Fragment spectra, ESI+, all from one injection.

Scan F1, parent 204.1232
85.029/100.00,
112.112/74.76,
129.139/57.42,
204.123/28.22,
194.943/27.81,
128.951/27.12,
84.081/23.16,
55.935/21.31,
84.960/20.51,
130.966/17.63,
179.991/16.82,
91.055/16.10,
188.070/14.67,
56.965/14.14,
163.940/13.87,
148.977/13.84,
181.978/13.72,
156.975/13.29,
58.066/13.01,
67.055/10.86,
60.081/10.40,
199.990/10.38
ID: Composition C9H18NO4+; not identified further. Eluted at 1.7 min.

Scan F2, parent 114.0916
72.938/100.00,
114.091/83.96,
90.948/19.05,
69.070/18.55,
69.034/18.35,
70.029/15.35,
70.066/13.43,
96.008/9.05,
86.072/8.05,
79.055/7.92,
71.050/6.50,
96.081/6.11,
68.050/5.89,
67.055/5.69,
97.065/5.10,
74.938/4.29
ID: C6H12NO+; most likely C6H11NO as [M+H]+. No structure assigned. Eluted at 1.7 min.

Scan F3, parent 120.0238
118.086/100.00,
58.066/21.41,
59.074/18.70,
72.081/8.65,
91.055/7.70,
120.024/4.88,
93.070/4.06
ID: No confident formula. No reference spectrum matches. Eluted at 1.7 min.

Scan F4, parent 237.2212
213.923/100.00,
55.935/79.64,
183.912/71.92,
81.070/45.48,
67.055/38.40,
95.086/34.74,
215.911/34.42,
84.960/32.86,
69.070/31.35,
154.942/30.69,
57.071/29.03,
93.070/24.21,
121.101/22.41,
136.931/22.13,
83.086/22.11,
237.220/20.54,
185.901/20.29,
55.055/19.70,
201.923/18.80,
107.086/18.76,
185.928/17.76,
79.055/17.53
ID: Tentative composition C16H29O+. Some main peaks are unassigned, so the spectrum may be mixed. Eluted at 1.7 min.

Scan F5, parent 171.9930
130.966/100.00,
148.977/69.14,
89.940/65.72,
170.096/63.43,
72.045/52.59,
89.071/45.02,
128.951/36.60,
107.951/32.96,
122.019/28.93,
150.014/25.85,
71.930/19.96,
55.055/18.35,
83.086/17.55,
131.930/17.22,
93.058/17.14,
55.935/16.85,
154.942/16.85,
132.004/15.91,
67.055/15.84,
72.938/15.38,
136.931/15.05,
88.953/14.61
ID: Reads as inorganic or metal-containing ion. This scan alone may not settle the call. (p = 0.78). Eluted at 1.7 min.

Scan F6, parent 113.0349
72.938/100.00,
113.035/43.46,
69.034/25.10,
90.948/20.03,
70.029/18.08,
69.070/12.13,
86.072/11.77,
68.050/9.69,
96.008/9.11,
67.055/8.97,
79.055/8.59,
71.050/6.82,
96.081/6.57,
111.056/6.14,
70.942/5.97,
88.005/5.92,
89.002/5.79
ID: Tentative composition C4H5N2O2+. This scan alone may not settle the call. Some main peaks are unassigned, so the spectrum may be mixed. Eluted at 1.7 min.

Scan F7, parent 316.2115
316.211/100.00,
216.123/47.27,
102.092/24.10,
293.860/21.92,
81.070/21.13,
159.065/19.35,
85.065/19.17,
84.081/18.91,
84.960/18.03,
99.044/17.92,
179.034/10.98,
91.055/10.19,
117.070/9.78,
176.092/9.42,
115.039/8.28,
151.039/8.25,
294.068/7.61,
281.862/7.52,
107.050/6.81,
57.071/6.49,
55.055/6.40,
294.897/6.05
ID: [M+H]+ of C16H29NO5; best candidate, uncertain: COC(=O)CCC(=O)OCCN1C(C)(C)CC(O)CC1(C)C. (p = 0.52). Eluted at 1.7 min.
Annotated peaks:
  m/z 55.055 C4H7+
  m/z 57.071 C4H9+
  m/z 81.070 C6H9+
  m/z 84.081 C5H10N+
  m/z 85.065 C5H9O+
  m/z 91.055 C7H7+
  m/z 99.044 C5H7O2+
  m/z 102.092 C5H12NO+
  m/z 107.050 C7H7O+
  m/z 115.039 C5H7O3+
  m/z 117.070 C9H9+
  m/z 151.039 C8H7O3+
  m/z 159.065 C7H11O4+
  m/z 176.092 C7H14NO4+
  m/z 216.123 C10H18NO4+
  m/z 316.211 precursor
Structure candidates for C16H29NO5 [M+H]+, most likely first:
  COC(=O)CCC(=O)OCCN1C(C)(C)CC(O)CC1(C)C 0.52
  C=C(CC(=O)OC)OOCCN1C(C)(C)CC(O)CC1(C)C 0.13
  something else 0.35

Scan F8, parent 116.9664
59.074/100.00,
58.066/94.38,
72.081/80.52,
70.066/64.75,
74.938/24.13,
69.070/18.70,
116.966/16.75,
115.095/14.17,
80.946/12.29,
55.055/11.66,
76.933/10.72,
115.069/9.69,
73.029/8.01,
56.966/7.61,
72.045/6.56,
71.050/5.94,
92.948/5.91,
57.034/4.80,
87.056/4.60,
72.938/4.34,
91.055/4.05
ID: Precursor loses 2 H2O to 80.946. No confident formula. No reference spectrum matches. Eluted at 1.8 min.

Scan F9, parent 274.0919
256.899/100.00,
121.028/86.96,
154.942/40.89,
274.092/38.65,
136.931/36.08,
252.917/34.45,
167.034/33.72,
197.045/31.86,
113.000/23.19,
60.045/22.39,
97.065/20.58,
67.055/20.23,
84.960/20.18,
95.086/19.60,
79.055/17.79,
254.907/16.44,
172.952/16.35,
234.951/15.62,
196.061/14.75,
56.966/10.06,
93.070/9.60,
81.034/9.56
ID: Composition C11H16NO7+; not identified further. Eluted at 1.8 min.

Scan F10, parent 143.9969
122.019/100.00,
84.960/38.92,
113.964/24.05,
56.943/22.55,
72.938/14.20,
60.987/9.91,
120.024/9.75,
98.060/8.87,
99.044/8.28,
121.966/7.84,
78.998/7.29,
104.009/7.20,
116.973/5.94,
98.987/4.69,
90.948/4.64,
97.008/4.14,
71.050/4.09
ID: Reads as inorganic or metal-containing ion. This scan alone may not settle the call. (p = 0.78). Eluted at 1.8 min.

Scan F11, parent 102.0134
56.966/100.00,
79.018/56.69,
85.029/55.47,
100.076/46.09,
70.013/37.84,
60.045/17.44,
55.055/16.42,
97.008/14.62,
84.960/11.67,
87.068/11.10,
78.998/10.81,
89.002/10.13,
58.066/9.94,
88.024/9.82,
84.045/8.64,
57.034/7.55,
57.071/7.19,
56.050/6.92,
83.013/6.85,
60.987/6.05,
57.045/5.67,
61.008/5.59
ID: Small ions: 57.034 C3H5O+. No confident formula. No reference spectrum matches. Eluted at 1.8 min.

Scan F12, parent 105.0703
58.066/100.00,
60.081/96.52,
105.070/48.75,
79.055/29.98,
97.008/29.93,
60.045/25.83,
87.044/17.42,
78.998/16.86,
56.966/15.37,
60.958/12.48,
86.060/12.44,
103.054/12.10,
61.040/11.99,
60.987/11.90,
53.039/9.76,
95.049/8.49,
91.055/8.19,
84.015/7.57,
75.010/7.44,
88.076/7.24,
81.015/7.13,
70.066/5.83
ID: Tentative composition C8H9+. Possibly formed in the source. Eluted at 1.8 min.

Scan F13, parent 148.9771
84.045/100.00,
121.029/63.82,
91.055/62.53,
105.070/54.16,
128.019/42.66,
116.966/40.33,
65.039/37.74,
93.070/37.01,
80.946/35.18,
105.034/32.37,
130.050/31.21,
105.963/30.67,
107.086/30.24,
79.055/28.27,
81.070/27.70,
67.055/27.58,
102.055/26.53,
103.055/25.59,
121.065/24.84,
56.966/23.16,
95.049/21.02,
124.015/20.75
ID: No confident formula. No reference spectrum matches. Eluted at 1.8 min.

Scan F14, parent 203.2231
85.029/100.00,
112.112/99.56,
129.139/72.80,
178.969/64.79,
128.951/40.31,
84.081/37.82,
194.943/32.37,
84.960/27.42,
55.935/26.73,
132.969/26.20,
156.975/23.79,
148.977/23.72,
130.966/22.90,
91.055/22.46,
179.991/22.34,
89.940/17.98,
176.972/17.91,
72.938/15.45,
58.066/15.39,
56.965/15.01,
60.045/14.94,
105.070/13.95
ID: Composition C10H27N4+; not identified further. Some main peaks are unassigned, so the spectrum may be mixed. Eluted at 1.8 min.

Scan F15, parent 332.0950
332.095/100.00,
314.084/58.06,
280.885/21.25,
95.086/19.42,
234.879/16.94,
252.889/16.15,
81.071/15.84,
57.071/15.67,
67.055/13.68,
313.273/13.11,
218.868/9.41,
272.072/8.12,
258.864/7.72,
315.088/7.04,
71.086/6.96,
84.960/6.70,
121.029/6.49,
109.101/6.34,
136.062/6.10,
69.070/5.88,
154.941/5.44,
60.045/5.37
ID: Tentative composition C11H19NNaO9+. Eluted at 1.8 min.

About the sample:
Sample origin: Mus musculus
Mass spectrometer: Q Exactive
Preparation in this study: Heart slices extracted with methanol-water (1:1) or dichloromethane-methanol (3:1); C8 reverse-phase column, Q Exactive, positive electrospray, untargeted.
Method: C8 column, positive mode, Q Exactive
Material: heart slices
Latitude and longitude as deposited: 35.19 N, 97.44 W
Extract: methanol-water (1:1)
Study: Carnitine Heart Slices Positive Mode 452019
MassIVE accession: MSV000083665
